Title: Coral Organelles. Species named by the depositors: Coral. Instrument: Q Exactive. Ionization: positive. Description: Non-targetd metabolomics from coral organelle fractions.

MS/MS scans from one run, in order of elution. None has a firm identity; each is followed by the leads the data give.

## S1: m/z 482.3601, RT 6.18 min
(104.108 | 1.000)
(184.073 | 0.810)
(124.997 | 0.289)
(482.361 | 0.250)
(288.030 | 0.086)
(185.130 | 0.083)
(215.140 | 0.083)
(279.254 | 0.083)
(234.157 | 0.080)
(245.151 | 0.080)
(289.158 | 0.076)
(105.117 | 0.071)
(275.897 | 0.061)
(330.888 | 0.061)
The ion is C24H53NO6P+. A better scan would help confirm this.

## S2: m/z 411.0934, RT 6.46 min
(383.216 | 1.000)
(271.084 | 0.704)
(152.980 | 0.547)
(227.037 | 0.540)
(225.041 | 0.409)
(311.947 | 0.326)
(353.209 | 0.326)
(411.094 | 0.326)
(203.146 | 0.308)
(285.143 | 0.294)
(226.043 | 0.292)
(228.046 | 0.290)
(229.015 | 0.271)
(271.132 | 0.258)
Best ion formula, uncertain: C20H15F3N2NaO3+. This ion alone may not settle the call.

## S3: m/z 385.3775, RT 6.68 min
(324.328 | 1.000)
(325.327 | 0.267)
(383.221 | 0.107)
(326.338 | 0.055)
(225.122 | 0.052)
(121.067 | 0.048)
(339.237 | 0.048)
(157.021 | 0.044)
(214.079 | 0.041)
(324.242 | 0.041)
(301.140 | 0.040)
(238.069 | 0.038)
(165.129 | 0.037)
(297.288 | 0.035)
Best ion formula, uncertain: C23H49N2O2+. A better scan would help confirm this.

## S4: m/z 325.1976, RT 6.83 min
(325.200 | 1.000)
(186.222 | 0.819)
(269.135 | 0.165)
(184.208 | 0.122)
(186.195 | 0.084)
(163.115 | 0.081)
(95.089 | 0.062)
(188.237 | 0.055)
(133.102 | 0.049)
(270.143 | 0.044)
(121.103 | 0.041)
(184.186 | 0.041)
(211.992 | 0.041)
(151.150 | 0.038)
Mass differences fit C4H8 to 269.135. By mass alone: 133.102 C10H13+.

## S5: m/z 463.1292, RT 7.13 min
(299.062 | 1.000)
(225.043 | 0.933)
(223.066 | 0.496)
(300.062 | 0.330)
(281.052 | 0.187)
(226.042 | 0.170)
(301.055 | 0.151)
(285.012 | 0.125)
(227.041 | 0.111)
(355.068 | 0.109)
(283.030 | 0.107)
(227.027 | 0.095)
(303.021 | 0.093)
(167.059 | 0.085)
No annotation.

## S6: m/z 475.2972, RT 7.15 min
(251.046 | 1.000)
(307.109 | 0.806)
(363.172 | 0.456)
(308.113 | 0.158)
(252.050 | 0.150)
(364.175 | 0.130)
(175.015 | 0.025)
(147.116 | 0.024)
C28H44O4P+; most likely C28H43O4P as [M+H]+. No structure assigned. Likely class: Organic phosphoric acids and derivatives. Confidence 0.88.
Candidates for C28H43O4P [M+H]+, with the chance of each: 30% bis(2,4-ditert-butylphenyl) hydrogen phosphate, CC(C)(C)c1ccc(OP(=O)(O)Oc2ccc(C(C)(C)C)cc2C(C)(C)C)c(C(C)(C)C)c1; 7% bis(2,6-ditert-butylphenyl) hydrogen phosphate, CC(C)(C)c1cccc(C(C)(C)C)c1OP(=O)(O)Oc1c(C(C)(C)C)cccc1C(C)(C)C; 4% CC(C)(C)CC(C)(C)c1ccc(OP(=O)(O)Oc2ccc(C(C)(C)CC(C)(C)C)cc2)cc1; 3% bis(3,5-ditert-butylphenyl) hydrogen phosphate, CC(C)(C)c1cc(OP(=O)(O)Oc2cc(C(C)(C)C)cc(C(C)(C)C)c2)cc(C(C)(C)C)c1; 56% not listed
Annotated peaks: 251.046: C12H12O4P+; 307.109: C16H20O4P+; 363.172: C20H28O4P+

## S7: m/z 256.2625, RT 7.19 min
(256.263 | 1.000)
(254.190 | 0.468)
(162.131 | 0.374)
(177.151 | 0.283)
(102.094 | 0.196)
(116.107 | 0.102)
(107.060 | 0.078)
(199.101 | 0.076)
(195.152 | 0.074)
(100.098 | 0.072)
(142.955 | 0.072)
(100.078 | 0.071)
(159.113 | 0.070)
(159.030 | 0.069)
Best ion formula, uncertain: C16H34NO+. A better scan would help confirm this. Much of the strong signal is not assigned to this ion.

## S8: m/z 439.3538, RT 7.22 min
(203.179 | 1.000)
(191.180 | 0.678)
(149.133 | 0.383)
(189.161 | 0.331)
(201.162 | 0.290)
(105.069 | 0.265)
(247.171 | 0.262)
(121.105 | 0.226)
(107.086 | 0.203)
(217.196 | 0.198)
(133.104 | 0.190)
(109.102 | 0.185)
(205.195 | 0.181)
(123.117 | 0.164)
Ranked ion formulas (unconfirmed): C25H47N2O4+ (64% of fragment height). By mass alone: 149.133 C11H17+, 123.117 C9H15+, 107.086 C8H11+, 105.069 C8H9+.

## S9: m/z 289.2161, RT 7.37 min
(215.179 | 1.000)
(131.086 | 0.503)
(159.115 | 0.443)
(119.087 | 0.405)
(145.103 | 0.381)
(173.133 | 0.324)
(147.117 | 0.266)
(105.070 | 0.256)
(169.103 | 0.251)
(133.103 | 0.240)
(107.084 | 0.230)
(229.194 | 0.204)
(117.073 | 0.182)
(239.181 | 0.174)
Best ion formula, uncertain: C19H29O2+. A better scan would help confirm this.

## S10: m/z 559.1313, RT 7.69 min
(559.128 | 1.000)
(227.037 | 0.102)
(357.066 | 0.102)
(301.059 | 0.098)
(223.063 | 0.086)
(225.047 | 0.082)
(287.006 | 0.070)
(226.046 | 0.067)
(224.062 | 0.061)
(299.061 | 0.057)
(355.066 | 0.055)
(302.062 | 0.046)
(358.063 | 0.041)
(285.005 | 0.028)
No confident match or formula.

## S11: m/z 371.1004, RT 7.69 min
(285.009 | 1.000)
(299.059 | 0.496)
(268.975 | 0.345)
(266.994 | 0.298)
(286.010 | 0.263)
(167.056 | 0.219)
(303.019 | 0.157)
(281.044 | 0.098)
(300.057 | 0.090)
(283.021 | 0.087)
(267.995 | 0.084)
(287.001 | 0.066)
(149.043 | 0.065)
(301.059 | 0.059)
Likely siloxane background ion. Confidence 0.95.

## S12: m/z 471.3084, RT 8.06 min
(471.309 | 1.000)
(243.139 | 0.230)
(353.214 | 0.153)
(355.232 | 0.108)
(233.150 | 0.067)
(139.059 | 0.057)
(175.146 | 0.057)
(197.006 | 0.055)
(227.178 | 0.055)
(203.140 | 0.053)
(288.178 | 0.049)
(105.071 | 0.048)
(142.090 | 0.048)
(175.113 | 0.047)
Best ion formula, uncertain: C27H44NaO5+.

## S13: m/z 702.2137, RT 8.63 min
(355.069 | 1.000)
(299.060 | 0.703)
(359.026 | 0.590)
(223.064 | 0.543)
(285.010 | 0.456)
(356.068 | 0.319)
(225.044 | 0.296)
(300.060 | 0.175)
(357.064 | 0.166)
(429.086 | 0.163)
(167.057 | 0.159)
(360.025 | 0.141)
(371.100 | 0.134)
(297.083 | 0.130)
Likely siloxane background ion. Confidence 0.95.

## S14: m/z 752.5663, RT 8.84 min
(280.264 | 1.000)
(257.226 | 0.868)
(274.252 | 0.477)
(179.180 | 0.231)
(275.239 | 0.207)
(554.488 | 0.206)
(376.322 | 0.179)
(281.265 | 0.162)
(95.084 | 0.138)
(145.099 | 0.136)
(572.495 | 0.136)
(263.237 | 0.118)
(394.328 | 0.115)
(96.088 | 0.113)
Best ion formula, uncertain: C43H78NO9+. A better scan would help confirm this. Confidence 0.76.
Annotated peaks: 179.180: C13H23+; 257.226: C19H29+; 263.237: C18H31O+; 274.252: C19H32N+; 280.264: C18H34NO+; 376.322: C24H42NO2+; 572.495: C41H64O+•

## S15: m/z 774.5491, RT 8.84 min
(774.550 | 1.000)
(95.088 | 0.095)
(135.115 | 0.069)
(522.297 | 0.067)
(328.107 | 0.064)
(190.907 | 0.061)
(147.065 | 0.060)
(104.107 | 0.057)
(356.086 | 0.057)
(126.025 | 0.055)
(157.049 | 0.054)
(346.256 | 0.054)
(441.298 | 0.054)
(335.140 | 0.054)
Best ion formula, uncertain: C43H77NNaO9+. A better scan would help confirm this.

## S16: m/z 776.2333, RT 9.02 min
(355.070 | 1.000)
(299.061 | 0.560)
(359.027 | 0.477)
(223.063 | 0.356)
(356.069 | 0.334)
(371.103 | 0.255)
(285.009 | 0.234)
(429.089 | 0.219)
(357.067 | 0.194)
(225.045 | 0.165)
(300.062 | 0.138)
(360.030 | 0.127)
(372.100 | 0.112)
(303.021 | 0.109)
Likely siloxane background ion. Confidence 0.95.

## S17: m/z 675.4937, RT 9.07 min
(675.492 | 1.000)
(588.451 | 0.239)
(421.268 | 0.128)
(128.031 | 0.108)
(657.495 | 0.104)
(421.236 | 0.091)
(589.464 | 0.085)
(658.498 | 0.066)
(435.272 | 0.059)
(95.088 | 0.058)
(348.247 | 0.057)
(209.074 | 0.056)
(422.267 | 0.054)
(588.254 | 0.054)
Tentatively CC(C)CCCCCCCC=CCCC(=O)OC(CCCCCCCCCCCC(C)C)CC(=O)NCC(=O)NC(CO)C(=O)O or a related isomer (C37H68N2O7, [M+Na]+). Likely class: Carboxylic acids and derivatives. A better scan would help confirm this. Confidence 0.50.
Candidates for C37H68N2O7 [M+Na]+, with the chance of each: 31% CC(C)CCCCCCCC=CCCC(=O)OC(CCCCCCCCCCCC(C)C)CC(=O)NCC(=O)NC(CO)C(=O)O; 10% CCCCCC=CCCCCCCCC(=O)OC(CCCCCCCC)CCCCCCCC(=O)NCC(=O)NC(CO)C(=O)O; 59% not listed
Annotated peaks: 128.031: C3H7NNaO3+; 421.268: C21H38N2NaO5+; 422.267: C24H38O6+•; 435.272: C23H40NaO6+; 588.451: C35H60N2O5+•; 675.492: C37H68N2NaO7+ precursor

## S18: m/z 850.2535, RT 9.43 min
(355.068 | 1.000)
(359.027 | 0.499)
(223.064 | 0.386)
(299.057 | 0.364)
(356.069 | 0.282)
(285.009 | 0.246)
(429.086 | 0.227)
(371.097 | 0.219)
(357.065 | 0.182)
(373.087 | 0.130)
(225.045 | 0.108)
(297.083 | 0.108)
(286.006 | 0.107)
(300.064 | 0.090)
Likely siloxane background ion. Confidence 0.95.

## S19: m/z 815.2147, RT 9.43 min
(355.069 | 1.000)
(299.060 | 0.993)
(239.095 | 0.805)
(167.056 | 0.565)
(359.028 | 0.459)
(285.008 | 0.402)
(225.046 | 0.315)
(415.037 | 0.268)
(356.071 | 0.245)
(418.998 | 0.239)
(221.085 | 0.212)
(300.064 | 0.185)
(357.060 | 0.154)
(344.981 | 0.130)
Likely siloxane background ion. Confidence 0.95.

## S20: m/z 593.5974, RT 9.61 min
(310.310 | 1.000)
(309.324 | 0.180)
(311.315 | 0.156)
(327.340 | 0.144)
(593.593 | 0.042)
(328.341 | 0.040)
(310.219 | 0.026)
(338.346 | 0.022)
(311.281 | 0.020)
Best ion formula, uncertain: C38H77N2O2+. A better scan would help confirm this. Confidence 0.70.
Candidates for C38H76N2O2 [M+H]+, with the chance of each: 32% CCCCCCCCCCCCCCCCCC(=O)NCCNC(=O)CCCCCCCCCCCCCCCCC; 3% CC(C)CCCCCCCCCCCCCCC(=O)NCCNC(=O)CCCCCCCCCCCCCCC(C)C; 65% not listed
Annotated peaks: 310.310: C20H40NO+; 593.593: C38H77N2O2+ precursor

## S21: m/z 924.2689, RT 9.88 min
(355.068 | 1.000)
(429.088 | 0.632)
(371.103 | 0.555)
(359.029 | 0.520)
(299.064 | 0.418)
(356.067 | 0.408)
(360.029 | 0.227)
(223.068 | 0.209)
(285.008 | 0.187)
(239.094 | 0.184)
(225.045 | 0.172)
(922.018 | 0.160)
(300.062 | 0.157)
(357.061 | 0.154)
Likely siloxane background ion. Confidence 0.95.

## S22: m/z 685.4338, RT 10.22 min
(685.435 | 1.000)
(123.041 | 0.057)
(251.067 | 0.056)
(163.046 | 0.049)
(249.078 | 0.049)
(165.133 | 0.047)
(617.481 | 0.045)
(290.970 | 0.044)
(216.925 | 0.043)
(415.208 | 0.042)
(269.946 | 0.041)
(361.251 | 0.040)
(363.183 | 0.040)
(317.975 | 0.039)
Best ion formula, uncertain: C42H63NaO4P+. This ion alone may not settle the call.

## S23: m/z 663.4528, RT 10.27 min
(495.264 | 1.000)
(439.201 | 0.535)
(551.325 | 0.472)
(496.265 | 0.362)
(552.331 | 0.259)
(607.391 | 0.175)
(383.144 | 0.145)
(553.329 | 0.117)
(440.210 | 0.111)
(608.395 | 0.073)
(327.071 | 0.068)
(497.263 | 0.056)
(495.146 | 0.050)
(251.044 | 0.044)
Best ion formula, uncertain: C42H64O4P+. A better scan would help confirm this.

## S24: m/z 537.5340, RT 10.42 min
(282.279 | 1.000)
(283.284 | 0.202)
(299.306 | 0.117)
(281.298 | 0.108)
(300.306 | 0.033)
Tentatively N-[2-(hexadecanoylamino)ethyl]hexadecanamide, CCCCCCCCCCCCCCCC(=O)NCCNC(=O)CCCCCCCCCCCCCCC or a related isomer (C34H68N2O2, [M+H]+). Likely class: Fatty Acyls. Confidence 0.68.
Candidates for C34H68N2O2 [M+H]+, with the chance of each: 68% N-[2-(hexadecanoylamino)ethyl]hexadecanamide, CCCCCCCCCCCCCCCC(=O)NCCNC(=O)CCCCCCCCCCCCCCC; 32% not listed
Annotated peaks: 282.279: C18H36NO+; 299.306: C18H39N2O+

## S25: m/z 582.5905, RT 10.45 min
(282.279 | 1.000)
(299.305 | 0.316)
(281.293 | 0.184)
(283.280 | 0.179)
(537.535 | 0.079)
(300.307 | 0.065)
Likely N-[2-(hexadecanoylamino)ethyl]octadecanamide, CCCCCCCCCCCCCCCCCC(=O)NCCNC(=O)CCCCCCCCCCCCCCC or a close isomer (C36H72N2O2, [M+NH4]+). Confidence 0.71.
Candidates for C36H72N2O2 [M+NH4]+, with the chance of each: 71% N-[2-(hexadecanoylamino)ethyl]octadecanamide, CCCCCCCCCCCCCCCCCC(=O)NCCNC(=O)CCCCCCCCCCCCCCC; 29% not listed
Annotated peaks: 282.279: C18H36NO+; 299.305: C18H39N2O+; 537.535: C34H69N2O2+

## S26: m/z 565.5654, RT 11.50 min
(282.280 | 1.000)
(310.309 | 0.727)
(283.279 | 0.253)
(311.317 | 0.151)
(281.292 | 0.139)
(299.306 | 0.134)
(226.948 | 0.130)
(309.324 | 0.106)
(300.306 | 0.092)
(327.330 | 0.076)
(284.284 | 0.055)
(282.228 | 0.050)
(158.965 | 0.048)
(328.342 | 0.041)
The ion is C36H73N2O2+. A better scan would help confirm this.

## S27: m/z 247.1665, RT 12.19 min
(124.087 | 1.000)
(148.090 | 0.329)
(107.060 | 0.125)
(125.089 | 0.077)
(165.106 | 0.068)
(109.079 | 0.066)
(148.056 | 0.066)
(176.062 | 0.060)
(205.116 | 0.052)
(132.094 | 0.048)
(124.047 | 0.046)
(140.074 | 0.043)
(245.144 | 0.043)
Best ion formula, uncertain: C12H19N6+. A better scan would help confirm this. Confidence 0.86.
Annotated peaks: 107.060: C6H7N2+; 124.087: C6H10N3+

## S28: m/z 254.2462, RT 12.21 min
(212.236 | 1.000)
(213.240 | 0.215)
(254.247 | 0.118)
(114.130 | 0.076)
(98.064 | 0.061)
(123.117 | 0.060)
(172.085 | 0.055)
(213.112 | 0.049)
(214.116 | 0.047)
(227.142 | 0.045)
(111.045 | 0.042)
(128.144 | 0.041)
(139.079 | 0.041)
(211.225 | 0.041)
Mass differences fit C2H2O to 212.236. By mass alone: 123.117 C9H15+.

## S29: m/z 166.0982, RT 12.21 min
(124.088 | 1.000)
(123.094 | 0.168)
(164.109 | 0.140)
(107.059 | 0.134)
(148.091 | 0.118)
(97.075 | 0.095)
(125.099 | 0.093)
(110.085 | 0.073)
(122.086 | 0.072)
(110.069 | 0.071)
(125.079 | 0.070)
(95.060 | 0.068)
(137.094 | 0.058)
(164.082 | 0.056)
C8H12N3O+; most likely C8H11N3O as [M+H]+. No structure assigned. A better scan would help confirm this. Confidence 0.81.
Annotated peaks: 95.060: C5H7N2+; 97.075: C5H9N2+; 124.088: C6H10N3+
